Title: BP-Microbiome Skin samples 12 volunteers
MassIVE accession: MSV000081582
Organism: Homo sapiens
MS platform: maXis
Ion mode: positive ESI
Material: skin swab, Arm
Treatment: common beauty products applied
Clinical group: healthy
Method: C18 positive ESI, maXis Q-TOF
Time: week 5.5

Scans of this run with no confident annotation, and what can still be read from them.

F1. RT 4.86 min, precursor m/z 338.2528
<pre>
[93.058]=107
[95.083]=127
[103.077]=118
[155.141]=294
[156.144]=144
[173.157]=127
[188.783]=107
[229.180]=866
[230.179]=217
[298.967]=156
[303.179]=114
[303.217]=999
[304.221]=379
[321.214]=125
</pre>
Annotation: C16H36NO6+; most likely C16H32O6 as [M+NH4]+. No structure assigned. A better scan would help confirm this.
Ranked candidates for C16H32O6 [M+NH4]+: [3-(2,3-dihydroxypropoxy)-2-hydroxypropyl] decanoate, CCCCCCCCCC(=O)OCC(O)COCC(O)CO 0.47; [2-(2,3-dihydroxypropoxy)-3-hydroxypropyl] decanoate, CCCCCCCCCC(=O)OCC(CO)OCC(O)CO 0.04; not listed 0.49
Fragment ions: 229.180: C13H25O3+; 303.217: C16H31O5+ (loss of H2O + NH3)

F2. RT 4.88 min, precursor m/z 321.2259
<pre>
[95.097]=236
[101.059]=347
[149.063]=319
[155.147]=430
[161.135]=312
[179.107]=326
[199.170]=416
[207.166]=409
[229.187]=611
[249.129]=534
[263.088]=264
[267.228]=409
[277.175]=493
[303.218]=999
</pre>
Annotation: Ion formula probably C16H33O6+. A better scan would help confirm this. Much of the strong signal is not assigned to this ion.

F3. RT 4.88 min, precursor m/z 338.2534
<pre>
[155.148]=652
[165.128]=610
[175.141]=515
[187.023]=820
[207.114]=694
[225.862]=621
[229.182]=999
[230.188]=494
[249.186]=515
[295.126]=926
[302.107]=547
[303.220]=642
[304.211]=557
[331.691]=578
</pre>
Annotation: Ion formula C16H36NO6+; adduct and structure open. A better scan would help confirm this. Much of the strong signal is not assigned to this ion.

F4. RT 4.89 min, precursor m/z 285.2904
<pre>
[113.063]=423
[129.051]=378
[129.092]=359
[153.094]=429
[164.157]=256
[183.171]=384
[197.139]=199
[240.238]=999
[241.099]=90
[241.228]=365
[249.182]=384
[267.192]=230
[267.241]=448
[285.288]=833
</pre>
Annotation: Ion formula C17H37N2O+; adduct and structure open. A better scan would help confirm this. Much of the strong signal is not assigned to this ion.

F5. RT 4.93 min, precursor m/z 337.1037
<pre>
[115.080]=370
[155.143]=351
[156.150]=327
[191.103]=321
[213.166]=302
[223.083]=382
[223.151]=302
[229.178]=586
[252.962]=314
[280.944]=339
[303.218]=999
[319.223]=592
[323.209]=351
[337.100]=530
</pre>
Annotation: Unknown.

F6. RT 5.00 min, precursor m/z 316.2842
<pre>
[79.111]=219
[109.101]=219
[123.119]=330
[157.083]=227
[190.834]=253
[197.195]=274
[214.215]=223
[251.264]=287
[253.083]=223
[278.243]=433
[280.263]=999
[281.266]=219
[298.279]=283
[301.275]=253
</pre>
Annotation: Ion formula probably C18H38NO3+. Much of the strong signal is not assigned to this ion.

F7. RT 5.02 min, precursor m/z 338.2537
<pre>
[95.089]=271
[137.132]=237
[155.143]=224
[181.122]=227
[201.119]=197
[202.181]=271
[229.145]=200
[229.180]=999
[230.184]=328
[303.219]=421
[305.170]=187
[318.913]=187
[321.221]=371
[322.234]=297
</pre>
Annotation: Ion formula C16H36NO6+; adduct and structure open. A better scan would help confirm this.

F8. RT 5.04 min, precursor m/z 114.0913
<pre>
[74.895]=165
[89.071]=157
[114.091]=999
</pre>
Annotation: Ion formula probably C6H12NO+. A better scan would help confirm this.

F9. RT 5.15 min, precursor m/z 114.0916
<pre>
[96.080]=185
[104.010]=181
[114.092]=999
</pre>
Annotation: C6H12NO+; most likely C6H11NO as [M+H]+. No structure assigned.
Fragment ions: 96.080: C6H10N+ (loss of H2O); 114.092: C6H12NO+ (precursor)

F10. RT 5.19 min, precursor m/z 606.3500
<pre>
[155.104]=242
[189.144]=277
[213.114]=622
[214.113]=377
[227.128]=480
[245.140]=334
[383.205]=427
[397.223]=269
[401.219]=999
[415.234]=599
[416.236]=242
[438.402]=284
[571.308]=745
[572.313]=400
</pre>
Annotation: Ion formula C29H52NO12+; adduct and structure open. A better scan would help confirm this.
Fragment ions: 227.128: C12H19O4+; 383.205: C20H31O7+; 397.223: C21H33O7+; 401.219: C20H33O8+; 415.234: C21H35O8+; 571.308: C29H47O11+ (loss of H2O + NH3)

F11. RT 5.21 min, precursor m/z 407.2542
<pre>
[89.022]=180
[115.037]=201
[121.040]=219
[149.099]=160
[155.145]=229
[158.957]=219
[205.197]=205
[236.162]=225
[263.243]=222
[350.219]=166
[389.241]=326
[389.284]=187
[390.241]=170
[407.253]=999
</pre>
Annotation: Neutral losses: H2O to 389.241. Small ions: 89.022 C3H5O3+.

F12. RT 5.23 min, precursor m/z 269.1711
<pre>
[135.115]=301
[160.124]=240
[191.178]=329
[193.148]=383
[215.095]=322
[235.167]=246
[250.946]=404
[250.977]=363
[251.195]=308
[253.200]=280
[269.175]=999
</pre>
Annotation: Ion formula C13H26NaO4+; adduct and structure open. This ion alone may not settle the call.

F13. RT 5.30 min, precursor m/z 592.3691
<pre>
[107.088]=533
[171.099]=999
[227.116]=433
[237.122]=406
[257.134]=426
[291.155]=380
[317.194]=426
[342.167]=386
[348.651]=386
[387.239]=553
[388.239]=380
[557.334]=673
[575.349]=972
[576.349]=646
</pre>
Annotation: Ion formula probably C29H54NO11+. This ion alone may not settle the call.

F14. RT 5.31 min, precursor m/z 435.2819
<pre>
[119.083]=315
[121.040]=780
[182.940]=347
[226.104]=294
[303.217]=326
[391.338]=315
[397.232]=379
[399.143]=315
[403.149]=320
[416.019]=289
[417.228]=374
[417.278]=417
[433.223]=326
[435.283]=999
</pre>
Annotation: Ion formula probably C24H39N2O5+. A better scan would help confirm this. Much of the strong signal is not assigned to this ion.

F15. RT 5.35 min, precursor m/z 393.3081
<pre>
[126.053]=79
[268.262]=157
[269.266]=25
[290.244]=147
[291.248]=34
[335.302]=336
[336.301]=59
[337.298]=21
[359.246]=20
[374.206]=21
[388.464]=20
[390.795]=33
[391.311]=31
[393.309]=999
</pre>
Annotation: Ion formula probably C21H42N2NaO3+.
Ranked candidates for C21H42N2O3 [M+Na]+: Myristamidopropyl betaine, CCCCCCCCCCCCCC(=O)NCCC[N+](C)(C)CC(=O)[O-] 0.48; not listed 0.52
Fragment ions: 126.053: C4H9NNaO2+; 268.262: C17H34NO+; 290.244: C17H33NNaO+; 335.302: C19H40N2NaO+ (loss of C2H2O2); 393.309: C21H42N2NaO3+ (precursor)

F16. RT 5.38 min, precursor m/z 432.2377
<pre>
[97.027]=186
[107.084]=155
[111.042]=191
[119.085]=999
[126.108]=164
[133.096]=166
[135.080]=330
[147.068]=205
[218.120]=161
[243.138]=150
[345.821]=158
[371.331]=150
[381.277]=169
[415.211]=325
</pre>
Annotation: Ion formula probably C24H34NO6+.
Fragment ions: 97.027: C5H5O2+; 119.085: C9H11+; 135.080: C9H11O+; 243.138: C16H19O2+; 415.211: C24H31O6+ (loss of NH3)

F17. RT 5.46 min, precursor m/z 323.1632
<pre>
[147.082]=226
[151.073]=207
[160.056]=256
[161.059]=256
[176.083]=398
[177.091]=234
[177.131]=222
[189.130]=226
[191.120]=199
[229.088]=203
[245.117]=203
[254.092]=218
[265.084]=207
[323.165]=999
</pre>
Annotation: Ion formula C21H23O3+; adduct and structure open. A better scan would help confirm this. Much of the strong signal is not assigned to this ion.

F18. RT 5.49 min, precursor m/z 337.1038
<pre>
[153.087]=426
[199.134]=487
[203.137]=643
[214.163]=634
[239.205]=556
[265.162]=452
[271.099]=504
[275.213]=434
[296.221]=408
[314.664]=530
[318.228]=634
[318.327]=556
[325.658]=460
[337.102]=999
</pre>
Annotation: Ion formula probably C18H18NaO5+. This ion alone may not settle the call. Much of the strong signal is not assigned to this ion.

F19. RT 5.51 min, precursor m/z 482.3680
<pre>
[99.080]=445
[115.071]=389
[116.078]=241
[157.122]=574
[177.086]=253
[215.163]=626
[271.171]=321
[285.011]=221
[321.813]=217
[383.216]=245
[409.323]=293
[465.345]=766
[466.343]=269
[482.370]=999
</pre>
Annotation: Ion formula C24H52NO8+; adduct and structure open. A better scan would help confirm this. Much of the strong signal is not assigned to this ion.

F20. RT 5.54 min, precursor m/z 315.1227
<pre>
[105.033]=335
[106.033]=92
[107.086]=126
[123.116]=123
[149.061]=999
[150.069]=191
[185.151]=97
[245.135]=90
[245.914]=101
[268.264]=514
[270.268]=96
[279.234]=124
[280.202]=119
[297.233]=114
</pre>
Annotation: [M+H]+ of C18H18O5, probably Diethylene glycol dibenzoate, O=C(OCCOCCOC(=O)c1ccccc1)c1ccccc1.
Ranked candidates for C18H18O5 [M+H]+: Diethylene glycol dibenzoate, O=C(OCCOCCOC(=O)c1ccccc1)c1ccccc1 0.80; not listed 0.20
Fragment ions: 105.033: C7H5O+ benzoyl; 107.086: C8H11+; 149.061: C9H9O2+ (piece *CCOC(=O)c1ccccc1)

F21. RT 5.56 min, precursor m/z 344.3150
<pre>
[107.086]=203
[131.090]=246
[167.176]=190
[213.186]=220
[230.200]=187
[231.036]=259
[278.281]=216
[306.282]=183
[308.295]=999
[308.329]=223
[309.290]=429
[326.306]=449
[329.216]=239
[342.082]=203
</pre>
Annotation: Ion formula probably C20H42NO3+.

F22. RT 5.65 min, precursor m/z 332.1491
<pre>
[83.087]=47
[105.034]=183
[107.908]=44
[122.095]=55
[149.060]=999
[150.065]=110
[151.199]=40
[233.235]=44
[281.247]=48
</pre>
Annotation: [M+NH4]+ of C18H18O5, probably Diethylene glycol dibenzoate, O=C(OCCOCCOC(=O)c1ccccc1)c1ccccc1. A better scan would help confirm this.
Ranked candidates for C18H18O5 [M+NH4]+: Diethylene glycol dibenzoate, O=C(OCCOCCOC(=O)c1ccccc1)c1ccccc1 0.73; not listed 0.27
Fragment ions: 105.034: C7H5O+ benzoyl; 149.060: C9H9O2+ (piece *CCOC(=O)c1ccccc1)

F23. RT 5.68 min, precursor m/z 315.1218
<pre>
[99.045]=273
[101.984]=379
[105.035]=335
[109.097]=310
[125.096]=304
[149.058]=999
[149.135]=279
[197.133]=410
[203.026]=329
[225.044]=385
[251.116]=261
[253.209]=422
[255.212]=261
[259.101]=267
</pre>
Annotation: Ion formula probably C18H19O5+. A better scan would help confirm this. Much of the strong signal is not assigned to this ion.

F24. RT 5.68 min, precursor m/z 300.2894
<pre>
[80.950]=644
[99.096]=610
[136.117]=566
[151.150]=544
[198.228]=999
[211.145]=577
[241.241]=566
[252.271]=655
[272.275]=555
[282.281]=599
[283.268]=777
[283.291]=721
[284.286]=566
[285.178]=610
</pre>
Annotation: Ion formula probably C18H38NO2+. Much of the strong signal is not assigned to this ion.

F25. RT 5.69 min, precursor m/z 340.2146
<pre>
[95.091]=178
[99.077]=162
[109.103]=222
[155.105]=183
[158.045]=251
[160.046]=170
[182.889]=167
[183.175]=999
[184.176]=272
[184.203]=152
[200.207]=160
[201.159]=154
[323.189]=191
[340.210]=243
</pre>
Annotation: Ion formula probably C15H34NO5S+. Much of the strong signal is not assigned to this ion.

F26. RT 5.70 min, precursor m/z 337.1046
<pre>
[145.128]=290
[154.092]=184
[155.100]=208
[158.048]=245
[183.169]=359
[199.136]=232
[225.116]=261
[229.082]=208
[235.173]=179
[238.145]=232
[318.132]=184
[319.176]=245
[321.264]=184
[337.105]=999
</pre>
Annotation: Ion formula probably C18H18NaO5+. This ion alone may not settle the call. Much of the strong signal is not assigned to this ion.

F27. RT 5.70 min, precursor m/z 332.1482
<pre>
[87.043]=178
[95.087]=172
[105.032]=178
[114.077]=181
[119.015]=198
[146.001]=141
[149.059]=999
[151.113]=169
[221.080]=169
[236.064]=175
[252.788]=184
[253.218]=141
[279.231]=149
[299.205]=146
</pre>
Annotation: Ion formula C18H22NO5+; adduct and structure open. A better scan would help confirm this.

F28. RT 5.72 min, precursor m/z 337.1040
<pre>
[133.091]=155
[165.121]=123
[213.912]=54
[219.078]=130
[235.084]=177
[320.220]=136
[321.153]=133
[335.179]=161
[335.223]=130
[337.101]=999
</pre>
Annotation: Ion formula probably C18H18NaO5+. This ion alone may not settle the call.

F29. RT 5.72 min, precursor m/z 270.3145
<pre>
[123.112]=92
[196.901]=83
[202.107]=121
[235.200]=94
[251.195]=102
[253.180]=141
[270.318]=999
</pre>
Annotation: Ion formula probably C18H40N+. A better scan would help confirm this.
